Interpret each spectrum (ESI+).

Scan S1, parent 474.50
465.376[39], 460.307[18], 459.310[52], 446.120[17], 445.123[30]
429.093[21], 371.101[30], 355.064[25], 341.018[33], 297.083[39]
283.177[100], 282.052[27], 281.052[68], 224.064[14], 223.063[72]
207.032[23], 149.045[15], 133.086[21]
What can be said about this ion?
Likely siloxane background ion. A better scan would help confirm this. Confidence 0.93. Eluted at 21.3 min.

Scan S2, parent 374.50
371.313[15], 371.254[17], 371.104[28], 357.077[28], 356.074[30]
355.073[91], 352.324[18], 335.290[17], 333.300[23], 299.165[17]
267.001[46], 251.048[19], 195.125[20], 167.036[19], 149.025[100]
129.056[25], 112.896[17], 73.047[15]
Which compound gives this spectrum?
Likely siloxane background ion. A better scan would help confirm this. Confidence 0.93. Eluted at 21.0 min.

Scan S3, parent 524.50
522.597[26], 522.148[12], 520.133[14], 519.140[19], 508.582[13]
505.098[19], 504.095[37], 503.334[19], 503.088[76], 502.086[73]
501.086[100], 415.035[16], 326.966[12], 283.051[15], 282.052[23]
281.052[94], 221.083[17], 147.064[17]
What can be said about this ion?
Likely siloxane background ion. A better scan would help confirm this. Confidence 0.93. Eluted at 21.0 min.

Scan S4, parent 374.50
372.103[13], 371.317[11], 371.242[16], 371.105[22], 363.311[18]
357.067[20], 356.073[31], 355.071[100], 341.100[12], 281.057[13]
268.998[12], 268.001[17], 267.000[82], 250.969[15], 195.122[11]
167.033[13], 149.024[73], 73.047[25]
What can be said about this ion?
Likely siloxane background ion. Confidence 0.95. Eluted at 21.2 min.

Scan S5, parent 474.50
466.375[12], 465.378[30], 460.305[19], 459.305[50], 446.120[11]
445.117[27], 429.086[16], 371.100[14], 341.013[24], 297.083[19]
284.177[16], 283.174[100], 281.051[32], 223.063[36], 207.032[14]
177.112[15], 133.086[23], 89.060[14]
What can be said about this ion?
Likely siloxane background ion. A better scan would help confirm this. Confidence 0.93. Eluted at 21.3 min.

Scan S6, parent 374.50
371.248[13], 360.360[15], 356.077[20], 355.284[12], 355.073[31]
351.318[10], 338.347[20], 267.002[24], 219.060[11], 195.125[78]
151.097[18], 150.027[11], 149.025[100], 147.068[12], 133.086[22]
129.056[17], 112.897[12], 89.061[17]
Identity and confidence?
Likely siloxane background ion. A better scan would help confirm this. Confidence 0.93. Eluted at 21.3 min.

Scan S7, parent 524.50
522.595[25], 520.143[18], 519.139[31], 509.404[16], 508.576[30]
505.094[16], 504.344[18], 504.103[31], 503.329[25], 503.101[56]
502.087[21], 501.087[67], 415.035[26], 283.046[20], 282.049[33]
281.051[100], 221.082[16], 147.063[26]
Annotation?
Likely siloxane background ion. A better scan would help confirm this. Confidence 0.93. Eluted at 21.0 min.

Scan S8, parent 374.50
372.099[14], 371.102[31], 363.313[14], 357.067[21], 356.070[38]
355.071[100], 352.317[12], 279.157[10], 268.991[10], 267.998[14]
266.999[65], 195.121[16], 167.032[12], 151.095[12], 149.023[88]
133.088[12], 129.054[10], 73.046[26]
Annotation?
Likely siloxane background ion. Confidence 0.95. Eluted at 21.2 min.

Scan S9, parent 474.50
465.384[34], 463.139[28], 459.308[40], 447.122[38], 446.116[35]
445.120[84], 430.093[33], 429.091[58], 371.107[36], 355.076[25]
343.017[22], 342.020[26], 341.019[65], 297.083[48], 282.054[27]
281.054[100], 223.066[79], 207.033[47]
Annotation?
Likely siloxane background ion. A better scan would help confirm this. Confidence 0.93. Eluted at 21.0 min.

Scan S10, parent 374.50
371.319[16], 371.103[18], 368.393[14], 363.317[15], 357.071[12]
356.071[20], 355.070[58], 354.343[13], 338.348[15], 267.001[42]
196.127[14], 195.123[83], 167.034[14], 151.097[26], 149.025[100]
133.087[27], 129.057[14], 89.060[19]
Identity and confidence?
Likely siloxane background ion. A better scan would help confirm this. Confidence 0.93. Eluted at 21.3 min.

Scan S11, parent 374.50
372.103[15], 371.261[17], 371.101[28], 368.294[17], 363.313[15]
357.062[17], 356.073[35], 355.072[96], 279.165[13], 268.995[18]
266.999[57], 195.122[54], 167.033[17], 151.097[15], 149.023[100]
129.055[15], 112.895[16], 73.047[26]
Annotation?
Likely siloxane background ion. A better scan would help confirm this. Confidence 0.93. Eluted at 21.3 min.

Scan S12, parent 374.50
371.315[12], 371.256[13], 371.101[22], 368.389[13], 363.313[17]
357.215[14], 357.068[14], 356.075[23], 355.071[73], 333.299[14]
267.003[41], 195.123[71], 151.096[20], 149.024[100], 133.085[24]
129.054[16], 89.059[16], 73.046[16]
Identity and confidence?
Likely siloxane background ion. A better scan would help confirm this. Confidence 0.93. Eluted at 21.3 min.

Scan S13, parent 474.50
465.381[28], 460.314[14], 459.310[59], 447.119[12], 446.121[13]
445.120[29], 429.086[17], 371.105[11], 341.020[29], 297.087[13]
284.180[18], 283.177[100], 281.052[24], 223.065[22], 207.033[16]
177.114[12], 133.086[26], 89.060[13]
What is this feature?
Likely siloxane background ion. A better scan would help confirm this. Confidence 0.93. Eluted at 21.3 min.

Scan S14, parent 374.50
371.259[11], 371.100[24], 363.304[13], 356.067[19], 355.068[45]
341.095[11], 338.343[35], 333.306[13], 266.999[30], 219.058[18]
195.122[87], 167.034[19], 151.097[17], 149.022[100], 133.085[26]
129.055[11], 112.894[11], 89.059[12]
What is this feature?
Likely siloxane background ion. A better scan would help confirm this. Confidence 0.93. Eluted at 21.3 min.

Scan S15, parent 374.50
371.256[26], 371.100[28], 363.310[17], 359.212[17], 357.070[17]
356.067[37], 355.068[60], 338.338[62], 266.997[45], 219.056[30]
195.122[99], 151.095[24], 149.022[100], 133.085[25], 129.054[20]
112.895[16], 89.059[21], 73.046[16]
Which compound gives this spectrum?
Likely siloxane background ion. A better scan would help confirm this. Confidence 0.93. Eluted at 21.3 min.

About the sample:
MS platform: TripleTOF 5600+
Sample metadata: method: SWATH positive mode; run type: blank
Title: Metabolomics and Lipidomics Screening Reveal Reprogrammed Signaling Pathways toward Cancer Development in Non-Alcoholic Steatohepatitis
Tags: NASH, HCC, Cancer, Metabolomics
